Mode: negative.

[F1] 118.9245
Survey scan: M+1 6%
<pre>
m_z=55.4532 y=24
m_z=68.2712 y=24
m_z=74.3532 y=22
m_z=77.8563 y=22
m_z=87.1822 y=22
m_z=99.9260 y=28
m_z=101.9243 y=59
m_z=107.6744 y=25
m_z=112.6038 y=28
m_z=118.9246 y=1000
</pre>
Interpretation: Likely inorganic or metal-containing ion. This scan alone may not settle the call. Observed at 16.4 min. CE 40.

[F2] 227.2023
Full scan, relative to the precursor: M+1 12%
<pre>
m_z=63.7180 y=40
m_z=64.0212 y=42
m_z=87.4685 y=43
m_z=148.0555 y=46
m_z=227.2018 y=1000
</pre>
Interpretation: Ion formula probably C14H27O2-. This scan alone may not settle the call. Observed at 16.4 min. CE 40.

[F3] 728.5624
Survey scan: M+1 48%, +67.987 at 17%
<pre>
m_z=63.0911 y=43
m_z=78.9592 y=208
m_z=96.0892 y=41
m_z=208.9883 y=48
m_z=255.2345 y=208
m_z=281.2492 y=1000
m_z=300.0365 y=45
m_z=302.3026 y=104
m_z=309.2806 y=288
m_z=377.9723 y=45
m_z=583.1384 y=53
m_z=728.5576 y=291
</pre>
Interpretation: Likely formula C41H80NO7P ([M-H]-, ion C41H79NO7P-). Class: Glycerophospholipids. Observed at 16.4 min. CE 40.
Peak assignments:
- 78.9592 = O3P-
- 255.2345 = C16H31O2-
- 281.2492 = C18H33O2-
- 309.2806 = C20H37O2-
- 728.5576 = precursor

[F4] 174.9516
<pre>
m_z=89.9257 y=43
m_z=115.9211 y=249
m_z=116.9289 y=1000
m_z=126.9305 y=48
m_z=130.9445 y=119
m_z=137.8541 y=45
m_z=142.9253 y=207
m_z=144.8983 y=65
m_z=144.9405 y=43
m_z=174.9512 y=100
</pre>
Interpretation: Likely inorganic or metal-containing ion. The spectrum may be mixed. Observed at 16.4 min. CE 40.

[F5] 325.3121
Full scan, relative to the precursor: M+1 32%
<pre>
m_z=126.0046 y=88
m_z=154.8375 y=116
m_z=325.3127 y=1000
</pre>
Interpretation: Ion formula probably C21H41O2-. This scan alone may not settle the call. Observed at 16.4 min. CE 40.

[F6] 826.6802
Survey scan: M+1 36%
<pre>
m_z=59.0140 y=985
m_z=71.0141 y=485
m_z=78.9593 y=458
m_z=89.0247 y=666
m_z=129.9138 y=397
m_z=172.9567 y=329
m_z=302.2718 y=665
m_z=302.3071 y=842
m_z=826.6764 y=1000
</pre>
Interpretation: A weak lead: HexCer 42:1;O3, C48H93NO9, [M-H]-. Observed at 16.4 min. CE 40.
Peak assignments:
- 59.0140 = C2H3O2-
- 71.0141 = C3H3O2-
- 89.0247 = C3H5O3-
- 302.2718 = C17H36NO3-
- 302.3071 = C18H40NO2-
- 826.6764 = precursor

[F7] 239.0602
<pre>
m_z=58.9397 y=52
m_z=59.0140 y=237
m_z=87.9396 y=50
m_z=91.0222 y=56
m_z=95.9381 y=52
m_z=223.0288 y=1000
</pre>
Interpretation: Ion formula probably C8H15O6S-. This scan alone may not settle the call. Observed at 16.4 min. CE 40.
Peak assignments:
- 59.0140 = C2H3O2-
- 91.0222 = C3H7OS-
- 223.0288 = C7H11O6S- (CH4 lost)

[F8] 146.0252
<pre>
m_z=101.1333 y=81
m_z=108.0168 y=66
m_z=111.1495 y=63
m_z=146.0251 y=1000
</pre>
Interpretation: Likely formula C8H5NO2 ([M-H]-, ion C8H4NO2-). Observed at 16.4 min. CE 40.

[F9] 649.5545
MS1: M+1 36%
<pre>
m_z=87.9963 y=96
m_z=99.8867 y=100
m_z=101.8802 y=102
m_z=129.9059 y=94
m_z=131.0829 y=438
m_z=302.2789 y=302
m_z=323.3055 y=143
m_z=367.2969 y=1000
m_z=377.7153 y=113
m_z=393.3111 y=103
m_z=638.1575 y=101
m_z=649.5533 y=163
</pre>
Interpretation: [M-H]- of C39H74N2O5; a weak lead is CCCCCCCCC=CCCCCCCCC(=O)OC(CCCCCCCC)CCCCCCC(=O)NC(CCCN)C(=O)O or something close to it. Class: Carboxylic acids and derivatives. This scan alone may not settle the call. Observed at 16.4 min. CE 40.
Peak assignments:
- 131.0829 = C5H11N2O2-
- 367.2969 = C21H39N2O3-
- 649.5533 = precursor
Structure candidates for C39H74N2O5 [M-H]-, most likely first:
- CCCCCCCCC=CCCCCCCCC(=O)OC(CCCCCCCC)CCCCCCC(=O)NC(CCCN)C(=O)O: 0.31
- CCCCCCCCC=CCCCCCCCC(=O)OC(CCCCCCCCCCCCC)CC(=O)NC(CCCN)C(=O)O (in silico): 0.04
- CCCCCCC=CCCCCCCCC(=O)OC(CCCCCCCCC)CCCCCCCC(=O)NC(CCCN)C(=O)O: 0.04
- something else: 0.61

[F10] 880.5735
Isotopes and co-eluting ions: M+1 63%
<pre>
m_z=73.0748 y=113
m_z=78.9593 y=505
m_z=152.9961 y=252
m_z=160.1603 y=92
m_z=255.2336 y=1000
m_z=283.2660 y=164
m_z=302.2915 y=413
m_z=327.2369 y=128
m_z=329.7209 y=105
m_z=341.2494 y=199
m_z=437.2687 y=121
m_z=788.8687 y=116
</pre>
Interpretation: Ion formula probably C48H83NO11P-. This scan alone may not settle the call. Observed at 16.4 min. CE 40.
Peak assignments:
- 78.9593 = O3P-
- 152.9961 = C3H6O5P-
- 255.2336 = C16H31O2-
- 283.2660 = C18H35O2-
- 341.2494 = C23H33O2-
- 437.2687 = C21H42O7P-

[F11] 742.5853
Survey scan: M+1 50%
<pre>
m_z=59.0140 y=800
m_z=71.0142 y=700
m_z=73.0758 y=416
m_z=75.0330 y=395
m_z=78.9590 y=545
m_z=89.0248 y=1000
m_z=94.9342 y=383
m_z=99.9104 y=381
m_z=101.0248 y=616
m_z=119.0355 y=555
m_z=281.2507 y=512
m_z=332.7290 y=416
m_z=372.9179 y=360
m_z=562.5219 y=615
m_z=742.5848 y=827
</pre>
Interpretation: Likely formula C42H81NO9 ([M-H]-, ion C42H80NO9-). Observed at 16.5 min. CE 40.
Peak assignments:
- 59.0140 = C2H3O2-
- 71.0142 = C3H3O2-
- 89.0248 = C3H5O3-
- 101.0248 = C4H5O3-
- 119.0355 = C4H7O4-
- 562.5219 = C36H68NO3-
- 742.5848 = precursor

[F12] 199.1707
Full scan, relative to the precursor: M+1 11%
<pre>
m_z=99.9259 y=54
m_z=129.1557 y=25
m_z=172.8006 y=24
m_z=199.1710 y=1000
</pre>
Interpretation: Ion formula probably C12H23O2-. Observed at 16.5 min. CE 40.

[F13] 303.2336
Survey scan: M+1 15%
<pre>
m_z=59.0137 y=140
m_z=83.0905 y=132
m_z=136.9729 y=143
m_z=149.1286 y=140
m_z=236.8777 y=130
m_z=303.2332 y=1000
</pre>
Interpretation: Ion formula probably C20H31O2-. May be an in-source fragment. Observed at 16.5 min. CE 40.

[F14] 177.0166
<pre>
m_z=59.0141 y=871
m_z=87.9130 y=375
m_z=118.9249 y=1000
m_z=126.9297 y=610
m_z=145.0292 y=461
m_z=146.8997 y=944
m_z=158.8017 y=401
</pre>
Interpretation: Likely inorganic or metal-containing ion. The spectrum may be mixed. Observed at 16.5 min. CE 40.

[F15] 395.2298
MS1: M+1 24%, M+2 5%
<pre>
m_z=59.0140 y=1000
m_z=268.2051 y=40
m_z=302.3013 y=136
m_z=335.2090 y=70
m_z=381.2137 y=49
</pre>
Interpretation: Candidate ion formulas, none certain: C18H35O9- (score 0.80, explains 56%). Under C18H35O9-: fragments: 381.2137 C17H33O9-, 335.2090 C16H31O7-, 59.0140 C2H3O2-. Observed at 16.5 min. CE 40.

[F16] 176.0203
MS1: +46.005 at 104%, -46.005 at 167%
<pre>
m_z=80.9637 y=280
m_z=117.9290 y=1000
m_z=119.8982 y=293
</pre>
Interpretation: Likely inorganic or metal-containing ion. This scan alone may not settle the call. Observed at 16.5 min. CE 40.

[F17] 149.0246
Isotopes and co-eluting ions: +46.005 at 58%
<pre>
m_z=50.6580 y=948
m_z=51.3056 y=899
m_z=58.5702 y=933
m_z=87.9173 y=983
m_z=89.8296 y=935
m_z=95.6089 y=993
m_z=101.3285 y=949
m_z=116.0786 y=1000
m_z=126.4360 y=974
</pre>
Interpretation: Ion formula probably C8H5O3-. This scan alone may not settle the call. Some main peaks are unassigned, so the spectrum may be mixed. Observed at 16.5 min. CE 40.

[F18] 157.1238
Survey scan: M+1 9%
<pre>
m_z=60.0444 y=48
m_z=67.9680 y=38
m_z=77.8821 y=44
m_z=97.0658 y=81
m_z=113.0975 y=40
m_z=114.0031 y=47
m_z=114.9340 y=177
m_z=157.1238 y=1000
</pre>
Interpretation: Likely formula C9H18O2 ([M-H]-, ion C9H17O2-). Observed at 16.5 min. CE 40.

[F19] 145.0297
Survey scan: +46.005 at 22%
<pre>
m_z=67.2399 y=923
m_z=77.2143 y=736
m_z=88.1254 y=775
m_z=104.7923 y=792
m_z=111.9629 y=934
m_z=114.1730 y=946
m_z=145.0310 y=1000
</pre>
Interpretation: Ion formula probably C9H5O2-. This scan alone may not settle the call. Some main peaks are unassigned, so the spectrum may be mixed. Observed at 16.5 min. CE 40.

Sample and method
Organism or sample type: Mus musculus
Instrument: Thermo Q Exactive HF hybrid Orbitrap
Sample: strain: FVB129 (wild-type control for FMR1); material: anterior cingulate cortex; genotype: wild type; chromatography: Reversed phase; Thermo Hypersil GOLD aQ (100 x 2.1mm,1.9um); sample source: Anterior Cingulate Cortex; treatment: WT
Project: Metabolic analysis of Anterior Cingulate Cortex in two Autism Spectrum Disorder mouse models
